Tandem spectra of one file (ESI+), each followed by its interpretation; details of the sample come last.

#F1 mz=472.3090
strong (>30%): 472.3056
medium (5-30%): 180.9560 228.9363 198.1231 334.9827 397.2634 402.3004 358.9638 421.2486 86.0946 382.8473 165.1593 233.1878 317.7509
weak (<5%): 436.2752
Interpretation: Tentative composition C26H43NNaO5+. This ion alone may not settle the call. RT 225 s.

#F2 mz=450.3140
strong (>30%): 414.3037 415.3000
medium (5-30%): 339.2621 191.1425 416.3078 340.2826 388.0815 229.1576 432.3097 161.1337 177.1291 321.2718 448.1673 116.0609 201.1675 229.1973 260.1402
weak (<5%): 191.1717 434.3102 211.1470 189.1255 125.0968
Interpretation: Tentative composition C33H40N+. Possibly formed in the source. Much of the strong signal is not assigned to this ion. RT 227 s.

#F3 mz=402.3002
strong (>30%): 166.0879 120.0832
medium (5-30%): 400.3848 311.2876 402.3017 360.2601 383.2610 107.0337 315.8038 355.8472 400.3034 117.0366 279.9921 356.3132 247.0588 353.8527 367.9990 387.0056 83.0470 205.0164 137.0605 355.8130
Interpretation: Likely formula C25H39NO3 ([M+H]+, ion C25H40NO3+). Much of the strong signal is not assigned to this ion. RT 308 s.

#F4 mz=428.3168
strong (>30%): 166.0878 [C9H12NO2+] 120.0829
medium (5-30%): 167.0918 149.0609 [C9H9O2+] 93.0675 380.0365 97.0619 411.3479 168.0957 263.2377 [C18H31O+] 362.9745
weak (<5%): 121.0858 184.9622 203.1033 245.0196
Interpretation: Tentatively the lipid FA 18:2 amide of phenylalanine (C27H41NO3, [M+H]+). A better scan would help confirm this. Estimated probability 0.69. RT 313 s.

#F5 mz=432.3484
strong (>30%): 166.0862 [C9H12NO2+] 120.0813 [C8H10N+]
medium (5-30%): 107.9654 167.0871 138.9885 149.0621 361.2382 180.8746 256.2526 389.1986 377.1589 257.1867 387.3077 216.9181 413.3507 331.2640 [C22H35O2+]
weak (<5%): 136.9457 303.2736
Interpretation: The ion is C27H46NO3+. A better scan would help confirm this. Estimated probability 0.92. RT 340 s.

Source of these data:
Organism or sample type: Homo sapiens
MS platform: maXis
Study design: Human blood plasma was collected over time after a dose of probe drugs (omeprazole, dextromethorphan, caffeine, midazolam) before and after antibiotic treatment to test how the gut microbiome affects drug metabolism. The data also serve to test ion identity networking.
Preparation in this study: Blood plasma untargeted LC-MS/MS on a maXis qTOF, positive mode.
Treatment: probe drugs (omeprazole, dextromethorphan, caffeine, midazolam)
Time: 000 min after dosing
Method: LC-MS/MS positive mode maXis
Material: blood plasma
Clinical group: after antibiotics
Study: INN - Drug Metabolism Blood
Keywords: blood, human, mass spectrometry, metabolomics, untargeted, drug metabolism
